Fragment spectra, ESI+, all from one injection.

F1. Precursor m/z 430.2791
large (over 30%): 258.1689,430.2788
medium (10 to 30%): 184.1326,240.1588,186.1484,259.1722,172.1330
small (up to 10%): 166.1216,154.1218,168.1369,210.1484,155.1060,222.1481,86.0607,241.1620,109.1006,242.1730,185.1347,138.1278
Formula candidates: C22H40NO7+, score 0.69. Assuming C22H40NO7+: main product ions: 258.1689 C13H24NO4+, 240.1588 C13H22NO3+, 222.1481 C13H20NO2+, 210.1484 C12H20NO2+, 186.1484 C10H20NO2+, 184.1326 C10H18NO2+, 172.1330 C9H18NO2+, 166.1216 C10H16NO+, 155.1060 C9H15O2+, 154.1218 C9H16NO+. Retention time: 262 s.

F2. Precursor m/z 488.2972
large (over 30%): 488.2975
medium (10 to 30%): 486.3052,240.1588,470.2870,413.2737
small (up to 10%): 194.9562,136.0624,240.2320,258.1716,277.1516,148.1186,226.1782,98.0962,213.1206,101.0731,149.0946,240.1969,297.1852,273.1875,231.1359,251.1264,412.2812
Ion formula C26H43NNaO6+; adduct and structure open. Class: Steroids and steroid derivatives. A better scan would help confirm this. Retention time: 283 s.
Peak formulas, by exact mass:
- 488.2975 = precursor
- 470.2870 = C26H41NNaO5+
- 412.2812 = C24H39NNaO3+
- 240.2320 = C15H30NO+
- 240.1588 = C13H22NO3+
- 231.1359 = C13H20NaO2+
- 226.1782 = C11H25NNaO2+
- 98.0962 = C6H12N+

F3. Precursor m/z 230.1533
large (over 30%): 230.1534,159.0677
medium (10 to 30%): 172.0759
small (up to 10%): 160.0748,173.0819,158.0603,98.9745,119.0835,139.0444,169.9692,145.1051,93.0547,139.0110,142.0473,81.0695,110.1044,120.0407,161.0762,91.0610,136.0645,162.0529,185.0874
C15H20NO+; most likely C15H19NO as [M+H]+. No structure assigned. A better scan would help confirm this. Retention time: 287 s.
Candidates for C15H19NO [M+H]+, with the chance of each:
- 2-hexyl-1H-quinolin-4-one, CCCCCCc1cc(=O)c2ccccc2[nH]1 (in silico) (0.14)
- other (0.86)
Peak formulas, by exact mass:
- 230.1534 = precursor
- 172.0759 = C11H10NO+
- 160.0748 = C10H10NO+
- 159.0677 = C10H9NO+•
- 158.0603 = C10H8NO+

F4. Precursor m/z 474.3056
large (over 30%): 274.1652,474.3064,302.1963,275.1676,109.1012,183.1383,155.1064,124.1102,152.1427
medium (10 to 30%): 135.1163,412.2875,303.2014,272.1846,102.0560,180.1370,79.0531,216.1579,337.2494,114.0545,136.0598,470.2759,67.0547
Low-mass fragments fit 152.1427 C10H18N+, 135.1163 C10H15+, 114.0545 C5H8NO2+, 109.1012 C8H13+, 67.0547 C5H7+. Retention time: 276 s.

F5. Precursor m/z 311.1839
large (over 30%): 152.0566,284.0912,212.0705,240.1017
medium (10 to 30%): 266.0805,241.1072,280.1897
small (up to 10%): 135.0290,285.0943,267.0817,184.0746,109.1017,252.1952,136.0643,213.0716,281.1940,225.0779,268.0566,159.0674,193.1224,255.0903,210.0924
Ion formula probably C17H27O5+. The call may need more than this one scan. Much of the strong signal is not assigned to this ion. Retention time: 262 s.

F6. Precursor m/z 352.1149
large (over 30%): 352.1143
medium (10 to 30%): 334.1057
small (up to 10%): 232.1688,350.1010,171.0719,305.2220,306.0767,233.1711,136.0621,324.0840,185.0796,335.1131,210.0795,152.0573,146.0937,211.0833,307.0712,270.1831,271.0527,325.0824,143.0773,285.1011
Ion formula probably C18H19NNaO5+. A better scan would help confirm this. Retention time: 263 s.

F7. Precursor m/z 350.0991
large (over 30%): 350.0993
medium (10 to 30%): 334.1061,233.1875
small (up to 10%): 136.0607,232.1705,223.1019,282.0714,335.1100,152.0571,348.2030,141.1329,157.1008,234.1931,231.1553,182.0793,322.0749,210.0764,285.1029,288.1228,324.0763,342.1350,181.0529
Ion formula probably C18H17NNaO5+. A better scan would help confirm this. Retention time: 266 s.

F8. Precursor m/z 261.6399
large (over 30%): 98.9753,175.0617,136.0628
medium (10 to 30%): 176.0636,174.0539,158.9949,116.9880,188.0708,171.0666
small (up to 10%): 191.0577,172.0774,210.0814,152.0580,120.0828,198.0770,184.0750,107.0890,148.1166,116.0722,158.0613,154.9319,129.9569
Reads as inorganic or metal-containing ion. A better scan would help confirm this. Retention time: 281 s.

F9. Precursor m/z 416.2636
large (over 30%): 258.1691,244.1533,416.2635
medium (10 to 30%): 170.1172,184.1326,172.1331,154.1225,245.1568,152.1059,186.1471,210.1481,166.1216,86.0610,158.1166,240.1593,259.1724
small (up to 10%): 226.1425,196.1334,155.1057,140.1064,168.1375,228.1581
Formula candidates: C21H38NO7+, score 0.84. Top candidate: [M+H]+ of C21H37NO7. Assuming C21H38NO7+: assigned ions: 258.1691 C13H24NO4+, 244.1533 C12H22NO4+, 240.1593 C13H22NO3+, 228.1581 C12H22NO3+, 226.1425 C12H20NO3+, 210.1481 C12H20NO2+, 196.1334 C11H18NO2+, 184.1326 C10H18NO2+, 172.1331 C9H18NO2+, 170.1172 C9H16NO2+, 168.1375 C10H18NO+, 166.1216 C10H16NO+, 158.1166 C8H16NO2+, 155.1057 C9H15O2+, 154.1225 C9H16NO+, 152.1059 C9H14NO+, 140.1064 C8H14NO+. Retention time: 268 s.

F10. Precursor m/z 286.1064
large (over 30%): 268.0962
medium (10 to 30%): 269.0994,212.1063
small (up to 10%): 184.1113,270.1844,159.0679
[M+H]+ of C16H15NO4, probably Coumarin 343, O=C(O)c1cc2cc3c4c(c2oc1=O)CCCN4CCC3. Class: Coumarins and derivatives. Retention time: 298 s.
Candidates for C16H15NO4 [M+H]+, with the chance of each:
- Coumarin 343, O=C(O)c1cc2cc3c4c(c2oc1=O)CCCN4CCC3 (0.82)
- other (0.18)
Peak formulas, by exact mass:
- 268.0962 = C16H14NO3+
- 212.1063 = C14H14NO+
- 184.1113 = C13H14N+

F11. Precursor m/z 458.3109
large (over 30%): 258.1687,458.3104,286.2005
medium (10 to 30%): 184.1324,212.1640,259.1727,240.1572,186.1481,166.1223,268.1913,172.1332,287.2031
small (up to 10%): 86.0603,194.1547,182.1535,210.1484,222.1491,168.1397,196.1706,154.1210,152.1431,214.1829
Low-mass fragments fit 172.1332 C9H18NO2+, 86.0603 C4H8NO+. Formula candidates: C24H44NO7+, score 0.26. Retention time: 299 s.

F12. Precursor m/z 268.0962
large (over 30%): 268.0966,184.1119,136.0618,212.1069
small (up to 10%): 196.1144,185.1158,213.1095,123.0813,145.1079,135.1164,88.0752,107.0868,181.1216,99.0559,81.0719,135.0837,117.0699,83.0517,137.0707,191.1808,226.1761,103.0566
Ion formula probably C16H14NO3+. Retention time: 300 s.
Candidates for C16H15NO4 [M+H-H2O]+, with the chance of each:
- Coumarin 343, O=C(O)c1cc2cc3c4c(c2oc1=O)CCCN4CCC3 (0.46)
- other (0.54)
Peak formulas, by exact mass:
- 268.0966 = precursor
- 212.1069 = C14H14NO+
- 184.1119 = C13H14N+
- 117.0699 = C9H9+

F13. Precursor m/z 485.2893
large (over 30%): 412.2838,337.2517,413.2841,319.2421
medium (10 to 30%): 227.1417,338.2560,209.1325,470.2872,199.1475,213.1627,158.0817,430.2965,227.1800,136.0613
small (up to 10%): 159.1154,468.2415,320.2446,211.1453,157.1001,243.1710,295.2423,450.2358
Ion formula probably C29H41O6+. The call may need more than this one scan. Retention time: 280 s.

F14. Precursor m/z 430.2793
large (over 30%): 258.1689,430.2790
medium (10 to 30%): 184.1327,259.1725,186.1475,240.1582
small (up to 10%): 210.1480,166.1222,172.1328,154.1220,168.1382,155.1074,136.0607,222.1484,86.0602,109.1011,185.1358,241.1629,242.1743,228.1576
Ion formula probably C23H36N5O3+. A better scan would help confirm this. Retention time: 283 s.
Peak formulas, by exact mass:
- 430.2790 = precursor
- 240.1582 = C13H22NO3+
- 222.1484 = C13H20NO2+
- 210.1480 = C12H20NO2+
- 184.1327 = C10H18NO2+
- 172.1328 = C9H18NO2+
- 168.1382 = C10H18NO+
- 166.1222 = C10H16NO+
- 155.1074 = C9H15O2+
- 154.1220 = C9H16NO+
- 136.0607 = C5H6N5+

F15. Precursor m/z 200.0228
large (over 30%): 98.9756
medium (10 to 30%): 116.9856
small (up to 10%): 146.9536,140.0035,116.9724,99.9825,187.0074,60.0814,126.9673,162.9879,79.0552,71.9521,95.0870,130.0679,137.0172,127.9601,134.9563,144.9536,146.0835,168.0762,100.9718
Reads as inorganic or metal-containing ion. Retention time: 275 s.

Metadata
Species: Pseudomonas aeruginosa
Acquired on: impact
Study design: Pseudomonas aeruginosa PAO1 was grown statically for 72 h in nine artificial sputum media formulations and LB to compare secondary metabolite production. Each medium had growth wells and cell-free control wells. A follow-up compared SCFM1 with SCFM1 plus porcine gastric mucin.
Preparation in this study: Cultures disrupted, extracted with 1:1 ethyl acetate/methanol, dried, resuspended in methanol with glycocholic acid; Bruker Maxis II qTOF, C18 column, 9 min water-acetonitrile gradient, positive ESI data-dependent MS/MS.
Run details: strain: PAO1; time: 72 h; setting: static 24-well plate, 37 C; porcine gastric mucin % w/v: 0.5; medium: Soothill artificial sputum medium
Title: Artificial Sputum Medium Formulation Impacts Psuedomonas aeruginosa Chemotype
